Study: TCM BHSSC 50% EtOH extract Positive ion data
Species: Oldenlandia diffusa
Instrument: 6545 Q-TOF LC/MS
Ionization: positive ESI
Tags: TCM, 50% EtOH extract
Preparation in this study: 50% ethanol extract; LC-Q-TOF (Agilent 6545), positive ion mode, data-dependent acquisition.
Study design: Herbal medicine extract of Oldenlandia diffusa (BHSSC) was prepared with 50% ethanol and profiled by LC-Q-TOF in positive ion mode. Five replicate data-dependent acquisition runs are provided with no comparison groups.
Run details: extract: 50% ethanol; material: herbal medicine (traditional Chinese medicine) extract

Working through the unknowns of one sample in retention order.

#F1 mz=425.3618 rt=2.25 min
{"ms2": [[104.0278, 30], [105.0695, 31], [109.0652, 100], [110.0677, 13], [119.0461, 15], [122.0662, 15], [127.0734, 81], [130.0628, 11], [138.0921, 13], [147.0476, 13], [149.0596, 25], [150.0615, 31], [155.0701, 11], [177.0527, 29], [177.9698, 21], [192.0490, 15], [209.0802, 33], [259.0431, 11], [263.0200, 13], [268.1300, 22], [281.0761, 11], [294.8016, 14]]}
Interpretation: Tentatively DINCH, CC(C)CCCCCCOC(=O)C1CCCCC1C(=O)OCCCCCCC(C)C (C26H48O4, [M+H]+). Some main peaks are unassigned, so the spectrum may be mixed.

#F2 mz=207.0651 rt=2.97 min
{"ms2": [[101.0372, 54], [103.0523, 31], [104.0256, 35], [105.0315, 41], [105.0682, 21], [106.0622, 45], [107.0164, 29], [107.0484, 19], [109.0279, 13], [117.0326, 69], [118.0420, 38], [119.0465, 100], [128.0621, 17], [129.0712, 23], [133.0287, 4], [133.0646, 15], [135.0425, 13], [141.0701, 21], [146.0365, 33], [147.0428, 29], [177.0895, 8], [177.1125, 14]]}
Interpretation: The ion is C11H11O4+. (p = 0.95).
Structure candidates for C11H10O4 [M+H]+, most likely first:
- 4-methoxycarbonylcubane-1-carboxylic acid, COC(=O)C12C3C4C1C1C2C3C41C(=O)O: 0.36
- 3-(4-hydroxy-3,5-dimethoxyphenyl)prop-2-ynal, COc1cc(C#CC=O)cc(OC)c1O: 0.05
- 3-Methoxy-4,5-methylenedioxycinnamaldehyde, COc1cc(C=CC=O)cc2c1OCO2: 0.04
- none of these: 0.55
Peak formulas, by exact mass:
- 147.0428: C9H7O2+ loss of C2H4O2
- 135.0425: C8H7O2+ loss of C3H4O2
- 133.0646: C9H9O+ loss of C2H2O3
- 117.0326: C8H5O+ loss of C3H6O3
- 109.0279: C6H5O2+ loss of C5H6O2
- 107.0484: C7H7O+ loss of C4H4O3
- 105.0682: C8H9+ loss of C3H2O4
- 101.0372: C8H5+ loss of C3H6O4

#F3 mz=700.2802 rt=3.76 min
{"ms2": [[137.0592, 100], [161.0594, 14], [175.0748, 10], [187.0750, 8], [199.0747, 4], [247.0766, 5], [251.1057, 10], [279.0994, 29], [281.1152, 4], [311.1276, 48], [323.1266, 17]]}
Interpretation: Tentatively COc1cc(C2Oc3c(OC)cc(C=CCOC4OC(CO)C(O)C(O)C4O)cc3C2CO)ccc1OC1OC(CO)C(O)C(O)C1O or a related isomer (C32H42O16, [M+NH4]+). Class: 2-arylbenzofuran flavonoids. (p = 0.53).
Peak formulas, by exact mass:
- 323.1266: C20H19O4+
- 311.1276: C19H19O4+
- 281.1152: C18H17O3+
- 279.0994: C18H15O3+
- 251.1057: C17H15O2+
- 247.0766: C17H11O2+
- 187.0750: C12H11O2+
- 175.0748: C11H11O2+
- 161.0594: C10H9O2+
- 137.0592: C8H9O2+

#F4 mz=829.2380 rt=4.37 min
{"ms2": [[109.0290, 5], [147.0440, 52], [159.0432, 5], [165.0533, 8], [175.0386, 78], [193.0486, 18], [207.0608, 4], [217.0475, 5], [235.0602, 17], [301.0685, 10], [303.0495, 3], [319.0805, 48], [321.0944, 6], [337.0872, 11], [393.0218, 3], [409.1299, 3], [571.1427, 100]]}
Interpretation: Tentatively CC(=O)OCC1=CC(O)C2C(C(=O)OC3C(OC4OC=C5C(=O)OC6C=C(COC(C)=O)C4C56)OC(CO)C(O)C3O)=COC(OC3OC(CO)C(O)C(O)C3O)C12 or a related isomer (C36H44O22, [M+H]+). Class: Organooxygen compounds. (p = 0.50).
Structure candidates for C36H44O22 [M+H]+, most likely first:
- CC(=O)OCC1=CC(O)C2C(C(=O)OC3C(OC4OC=C5C(=O)OC6C=C(COC(C)=O)C4C56)OC(CO)C(O)C3O)=COC(OC3OC(CO)C(O)C(O)C3O)C12: 0.23
- CC(=O)OCC1=CC(O)C2C(C(=O)OCC3OC(OC4OC=C5C(=O)OC6C=C(COC(C)=O)C4C56)C(O)C(O)C3O)=COC(OC3OC(CO)C(O)C(O)C3O)C12: 0.21
- none of these: 0.56
Peak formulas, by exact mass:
- 571.1427: C28H27O13+
- 337.0872: C23H13O3+
- 321.0944: C16H17O7+
- 319.0805: C16H15O7+
- 301.0685: C16H13O6+
- 235.0602: C12H11O5+
- 217.0475: C12H9O4+
- 193.0486: C10H9O4+
- 175.0386: C10H7O3+
- 165.0533: C9H9O3+
- 159.0432: C10H7O2+
- 147.0440: C9H7O2+
- 109.0290: C6H5O2+

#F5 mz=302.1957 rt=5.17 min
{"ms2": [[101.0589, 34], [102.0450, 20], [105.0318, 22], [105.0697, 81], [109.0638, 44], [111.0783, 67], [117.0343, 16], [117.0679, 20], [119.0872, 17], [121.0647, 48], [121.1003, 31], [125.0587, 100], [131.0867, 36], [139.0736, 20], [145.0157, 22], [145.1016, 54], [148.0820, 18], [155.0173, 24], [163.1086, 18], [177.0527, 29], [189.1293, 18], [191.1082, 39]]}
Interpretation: Tentative composition C15H28NO5+. (p = 0.57).
Peak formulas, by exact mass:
- 145.1016: C11H13+ loss of C4H15NO5
- 139.0736: C8H11O2+ loss of C7H17NO3
- 125.0587: C7H9O2+ loss of C8H19NO3
- 121.0647: C8H9O+ loss of C7H19NO4
- 117.0343: C8H5O+ loss of C7H23NO4
- 109.0638: C7H9O+ loss of C8H19NO4
- 105.0697: C8H9+ loss of C7H19NO5
- 105.0318: C7H5O+ loss of C8H23NO4
- 101.0589: C5H9O2+

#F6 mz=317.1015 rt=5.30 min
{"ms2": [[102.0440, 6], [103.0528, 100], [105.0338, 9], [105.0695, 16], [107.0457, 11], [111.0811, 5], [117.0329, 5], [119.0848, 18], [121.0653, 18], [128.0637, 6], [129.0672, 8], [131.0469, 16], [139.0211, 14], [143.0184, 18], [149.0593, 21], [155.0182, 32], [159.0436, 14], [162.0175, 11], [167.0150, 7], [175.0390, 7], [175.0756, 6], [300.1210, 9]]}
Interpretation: Tentative composition C17H17O6+. (p = 0.77).
Peak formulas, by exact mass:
- 175.0756: C11H11O2+ loss of C6H6O4
- 175.0390: C10H7O3+ loss of C7H10O3
- 159.0436: C10H7O2+ loss of C7H10O4
- 149.0593: C9H9O2+ loss of C8H8O4
- 121.0653: C8H9O+ loss of C9H8O5
- 119.0848: C9H11+ loss of C8H6O6
- 117.0329: C8H5O+
- 111.0811: C7H11O+
- 105.0695: C8H9+
- 105.0338: C7H5O+
- 103.0528: C8H7+

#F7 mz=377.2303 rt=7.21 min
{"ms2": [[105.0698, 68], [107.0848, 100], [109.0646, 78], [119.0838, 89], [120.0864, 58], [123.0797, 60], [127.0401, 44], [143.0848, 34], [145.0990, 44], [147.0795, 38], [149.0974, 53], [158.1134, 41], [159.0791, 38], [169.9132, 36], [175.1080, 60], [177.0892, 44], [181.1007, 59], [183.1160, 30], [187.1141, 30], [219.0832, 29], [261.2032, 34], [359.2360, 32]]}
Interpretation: Likely formula C22H32O5 ([M+H]+, ion C22H33O5+). (p = 0.79).
Structure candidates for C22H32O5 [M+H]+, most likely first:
- CC1CC2C(C(O)CC3(C)C2CCC3(O)C(=O)CO)C2(C)CCC(=O)C=C12: 0.20
- 16-Methylhydrocortisone, CC1CC2C3CCC4=CC(=O)CCC4(C)C3C(O)CC2(C)C1(O)C(=O)CO: 0.09
- CC1(O)CC2(C)C(CCC2(O)C(=O)CO)C2CCC3=CC(=O)CCC3(C)C21: 0.04
- none of these: 0.67
Peak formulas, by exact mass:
- 261.2032: C14H29O4+ loss of C8H4O
- 183.1160: C14H15+ loss of C8H18O5
- 181.1007: C14H13+ loss of C8H20O5
- 177.0892: C11H13O2+
- 159.0791: C11H11O+
- 147.0795: C10H11O+
- 143.0848: C11H11+
- 123.0797: C8H11O+
- 119.0838: C9H11+
- 109.0646: C7H9O+
- 107.0848: C8H11+
- 105.0698: C8H9+

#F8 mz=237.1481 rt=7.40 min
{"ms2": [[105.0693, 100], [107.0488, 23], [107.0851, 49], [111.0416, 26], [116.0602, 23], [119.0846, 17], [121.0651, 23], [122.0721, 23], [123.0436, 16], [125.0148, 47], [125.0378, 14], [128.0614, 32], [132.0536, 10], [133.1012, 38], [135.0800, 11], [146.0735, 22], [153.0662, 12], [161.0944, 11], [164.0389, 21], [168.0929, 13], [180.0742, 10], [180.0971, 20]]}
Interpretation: Likely formula C14H20O3 ([M+H]+, ion C14H21O3+). (p = 0.83).
Peak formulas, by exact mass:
- 161.0944: C11H13O+ loss of C3H8O2
- 135.0800: C9H11O+ loss of C5H10O2
- 123.0436: C7H7O2+ loss of C7H14O
- 121.0651: C8H9O+ loss of C6H12O2
- 119.0846: C9H11+ loss of C5H10O3
- 107.0851: C8H11+ loss of C6H10O3
- 107.0488: C7H7O+ loss of C7H14O2
- 105.0693: C8H9+ loss of C6H12O3

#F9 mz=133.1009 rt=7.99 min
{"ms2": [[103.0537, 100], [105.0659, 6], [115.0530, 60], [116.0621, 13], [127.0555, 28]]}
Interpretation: The ion is C10H13+.

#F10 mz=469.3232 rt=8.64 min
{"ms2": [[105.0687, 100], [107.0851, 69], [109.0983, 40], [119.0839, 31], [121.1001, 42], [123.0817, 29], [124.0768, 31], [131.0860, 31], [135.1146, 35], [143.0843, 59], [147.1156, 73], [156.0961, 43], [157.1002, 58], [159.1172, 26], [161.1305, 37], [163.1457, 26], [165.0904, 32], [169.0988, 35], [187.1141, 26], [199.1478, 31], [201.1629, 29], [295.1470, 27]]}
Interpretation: Fragments with one fitting formula: 159.1172 C12H15+, 131.0860 C10H11+, 107.0851 C8H11+. No confident formula. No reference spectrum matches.

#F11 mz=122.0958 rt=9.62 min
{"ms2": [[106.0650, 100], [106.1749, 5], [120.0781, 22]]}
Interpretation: Likely formula C8H11N ([M+H]+, ion C8H12N+). (p = 0.83).
Structure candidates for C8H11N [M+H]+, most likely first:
- N,N-Dimethylaniline, CN(C)c1ccccc1: 0.07
- 5-Ethyl-2-methylpyridine, CCc1ccc(C)nc1: 0.07
- none of these: 0.86
Peak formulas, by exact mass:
- 106.0650: C7H8N+ loss of CH4

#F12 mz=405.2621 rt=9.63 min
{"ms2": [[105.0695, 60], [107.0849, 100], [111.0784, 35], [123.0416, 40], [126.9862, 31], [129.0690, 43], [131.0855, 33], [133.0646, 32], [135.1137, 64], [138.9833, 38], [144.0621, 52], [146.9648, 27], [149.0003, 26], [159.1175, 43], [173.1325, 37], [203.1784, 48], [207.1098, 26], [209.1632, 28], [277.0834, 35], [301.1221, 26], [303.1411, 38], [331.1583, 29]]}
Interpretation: Tentative composition C24H37O5+. Some main peaks are unassigned, so the spectrum may be mixed.

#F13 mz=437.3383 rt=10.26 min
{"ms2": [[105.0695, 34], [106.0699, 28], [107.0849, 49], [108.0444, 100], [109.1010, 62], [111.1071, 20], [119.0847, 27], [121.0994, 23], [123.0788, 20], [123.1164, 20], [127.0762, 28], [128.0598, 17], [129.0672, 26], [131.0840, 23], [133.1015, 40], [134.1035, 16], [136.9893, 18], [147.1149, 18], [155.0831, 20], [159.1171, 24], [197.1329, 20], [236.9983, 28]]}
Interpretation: Fragments with one fitting formula: 159.1171 C12H15+, 127.0762 C7H11O2+, 123.1164 C9H15+, 109.1010 C8H13+, 107.0849 C8H11+, 105.0695 C8H9+. Tentative formulas, best first: C25H45N2O4+ (73% of fragment height). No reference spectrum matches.

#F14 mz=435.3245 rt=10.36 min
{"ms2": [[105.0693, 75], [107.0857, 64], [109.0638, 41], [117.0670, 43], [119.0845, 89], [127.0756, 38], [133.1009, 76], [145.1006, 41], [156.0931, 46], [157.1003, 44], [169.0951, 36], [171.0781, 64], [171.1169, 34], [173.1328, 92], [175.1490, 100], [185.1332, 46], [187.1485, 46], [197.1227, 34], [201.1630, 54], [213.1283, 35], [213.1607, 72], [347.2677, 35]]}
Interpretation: Tentative composition C30H43O2+. (p = 0.81).
Peak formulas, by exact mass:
- 213.1283: C15H17O+
- 201.1630: C15H21+
- 187.1485: C14H19+
- 185.1332: C14H17+
- 175.1490: C13H19+
- 173.1328: C13H17+
- 171.1169: C13H15+
- 157.1003: C12H13+
- 145.1006: C11H13+
- 127.0756: C7H11O2+
- 119.0845: C9H11+
- 109.0638: C7H9O+
- 107.0857: C8H11+
- 105.0693: C8H9+

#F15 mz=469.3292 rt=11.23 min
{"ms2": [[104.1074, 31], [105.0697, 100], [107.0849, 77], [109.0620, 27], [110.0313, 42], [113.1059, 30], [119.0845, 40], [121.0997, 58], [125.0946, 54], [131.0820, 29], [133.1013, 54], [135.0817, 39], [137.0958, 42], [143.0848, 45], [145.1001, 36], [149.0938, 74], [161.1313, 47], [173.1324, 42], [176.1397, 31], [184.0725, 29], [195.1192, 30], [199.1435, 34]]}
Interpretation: Tentative composition C30H45O4+. (p = 0.81).
Peak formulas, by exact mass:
- 173.1324: C13H17+
- 161.1313: C12H17+
- 145.1001: C11H13+
- 143.0848: C11H11+
- 137.0958: C9H13O+
- 125.0946: C8H13O+
- 119.0845: C9H11+
- 107.0849: C8H11+
- 105.0697: C8H9+

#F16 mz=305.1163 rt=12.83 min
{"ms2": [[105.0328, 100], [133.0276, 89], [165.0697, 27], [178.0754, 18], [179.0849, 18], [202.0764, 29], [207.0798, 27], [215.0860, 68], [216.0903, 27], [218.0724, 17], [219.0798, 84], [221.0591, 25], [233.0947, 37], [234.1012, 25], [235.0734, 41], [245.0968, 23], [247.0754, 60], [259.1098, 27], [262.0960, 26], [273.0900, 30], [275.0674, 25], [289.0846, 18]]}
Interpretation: Likely formula C20H16O3 ([M+H]+, ion C20H17O3+). (p = 0.77).
Peak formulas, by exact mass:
- 289.0846: C19H13O3+ loss of CH4
- 275.0674: C18H11O3+ loss of C2H6
- 273.0900: C19H13O2+ loss of CH4O
- 259.1098: C19H15O+ loss of CH2O2
- 247.0754: C17H11O2+ loss of C3H6O
- 245.0968: C18H13O+ loss of C2H4O2
- 235.0734: C16H11O2+ loss of C4H6O
- 233.0947: C17H13O+ loss of C3H4O2
- 221.0591: C15H9O2+ loss of C5H8O
- 219.0798: C16H11O+ loss of C4H6O2
- 215.0860: C17H11+ loss of C3H6O3
- 207.0798: C15H11O+ loss of C5H6O2
- 179.0849: C14H11+ loss of C6H6O3
- 165.0697: C13H9+ loss of C7H8O3
- 133.0276: C8H5O2+ loss of C12H12O
- 105.0328: C7H5O+

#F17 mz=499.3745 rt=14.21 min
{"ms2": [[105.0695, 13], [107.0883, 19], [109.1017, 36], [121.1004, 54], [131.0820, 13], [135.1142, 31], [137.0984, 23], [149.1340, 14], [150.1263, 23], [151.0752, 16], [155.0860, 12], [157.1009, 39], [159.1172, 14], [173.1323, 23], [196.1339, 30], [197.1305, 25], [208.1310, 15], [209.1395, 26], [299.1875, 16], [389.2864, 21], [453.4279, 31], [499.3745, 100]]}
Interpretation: Fragments with one fitting formula: 173.1323 C13H17+, 159.1172 C12H15+, 157.1009 C12H13+, 155.0860 C12H11+, 109.1017 C8H13+, 105.0695 C8H9+. Tentative formulas, best first: C27H51N2O6+ (71% of fragment height). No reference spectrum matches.

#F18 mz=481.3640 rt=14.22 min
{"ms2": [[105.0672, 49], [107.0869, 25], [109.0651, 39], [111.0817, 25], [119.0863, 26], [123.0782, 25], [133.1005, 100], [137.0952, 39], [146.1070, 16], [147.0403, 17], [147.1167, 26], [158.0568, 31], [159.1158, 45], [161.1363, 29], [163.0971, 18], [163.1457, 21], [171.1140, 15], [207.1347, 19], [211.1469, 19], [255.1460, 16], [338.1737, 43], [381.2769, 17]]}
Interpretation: Fragments with one fitting formula: 147.1167 C11H15+, 119.0863 C9H11+. Tentative formulas, best first: C30H50NaO3+ (71% of fragment height). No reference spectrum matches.

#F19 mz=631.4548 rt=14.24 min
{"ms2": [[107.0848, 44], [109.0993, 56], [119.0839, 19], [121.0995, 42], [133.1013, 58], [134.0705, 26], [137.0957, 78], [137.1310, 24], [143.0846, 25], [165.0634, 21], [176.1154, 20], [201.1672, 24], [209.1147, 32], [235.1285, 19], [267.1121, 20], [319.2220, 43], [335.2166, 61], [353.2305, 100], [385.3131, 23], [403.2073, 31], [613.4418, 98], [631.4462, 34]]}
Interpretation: Tentative composition C38H63O7+. (p = 0.54).
Peak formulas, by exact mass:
- 613.4418: C38H61O6+ loss of H2O
- 403.2073: C23H31O6+
- 353.2305: C20H33O5+
- 209.1147: C12H17O3+
- 143.0846: C11H11+
- 137.1310: C10H17+
- 137.0957: C9H13O+
- 119.0839: C9H11+
- 107.0848: C8H11+

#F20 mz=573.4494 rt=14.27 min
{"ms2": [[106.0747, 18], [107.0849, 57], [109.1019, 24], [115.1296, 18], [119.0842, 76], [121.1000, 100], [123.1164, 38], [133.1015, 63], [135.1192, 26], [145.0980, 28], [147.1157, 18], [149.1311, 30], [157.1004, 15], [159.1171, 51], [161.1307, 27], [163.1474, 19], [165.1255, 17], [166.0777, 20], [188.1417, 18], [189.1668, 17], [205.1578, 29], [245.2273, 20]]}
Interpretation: Tentative composition C36H61O5+. (p = 0.54).
Peak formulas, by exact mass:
- 245.2273: C18H29+
- 205.1578: C14H21O+
- 165.1255: C11H17O+
- 163.1474: C12H19+
- 161.1307: C12H17+
- 159.1171: C12H15+
- 157.1004: C12H13+
- 149.1311: C11H17+
- 147.1157: C11H15+
- 123.1164: C9H15+
- 119.0842: C9H11+
- 109.1019: C8H13+
- 107.0849: C8H11+

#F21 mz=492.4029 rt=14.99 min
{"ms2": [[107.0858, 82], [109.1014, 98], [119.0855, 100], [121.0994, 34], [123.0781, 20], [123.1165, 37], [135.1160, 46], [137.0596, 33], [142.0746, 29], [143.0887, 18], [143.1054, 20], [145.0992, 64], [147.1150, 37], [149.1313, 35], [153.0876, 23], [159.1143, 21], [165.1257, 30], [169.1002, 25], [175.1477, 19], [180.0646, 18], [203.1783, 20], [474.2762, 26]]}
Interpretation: Tentative composition C30H54NO4+. (p = 0.57).
Peak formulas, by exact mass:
- 203.1783: C15H23+
- 180.0646: C9H10NO3+
- 175.1477: C13H19+
- 169.1002: C13H13+
- 165.1257: C11H17O+
- 149.1313: C11H17+
- 147.1150: C11H15+
- 143.1054: C8H15O2+
- 137.0596: C8H9O2+
- 135.1160: C10H15+
- 123.1165: C9H15+
- 119.0855: C9H11+
- 109.1014: C8H13+
- 107.0858: C8H11+

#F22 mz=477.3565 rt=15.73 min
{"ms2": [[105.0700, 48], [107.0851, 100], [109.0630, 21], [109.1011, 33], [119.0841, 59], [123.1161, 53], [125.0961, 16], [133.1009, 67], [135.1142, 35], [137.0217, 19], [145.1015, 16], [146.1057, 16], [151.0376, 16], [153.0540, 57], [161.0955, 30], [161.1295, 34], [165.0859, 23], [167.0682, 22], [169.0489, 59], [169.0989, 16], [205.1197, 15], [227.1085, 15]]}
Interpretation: Tentative composition C29H49O5+. (p = 0.57).
Peak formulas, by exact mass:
- 169.0489: C8H9O4+
- 167.0682: C9H11O3+
- 161.0955: C11H13O+
- 153.0540: C8H9O3+
- 151.0376: C8H7O3+
- 145.1015: C11H13+
- 137.0217: C7H5O3+
- 125.0961: C8H13O+
- 123.1161: C9H15+
- 119.0841: C9H11+
- 109.1011: C8H13+
- 109.0630: C7H9O+
- 107.0851: C8H11+
- 105.0700: C8H9+
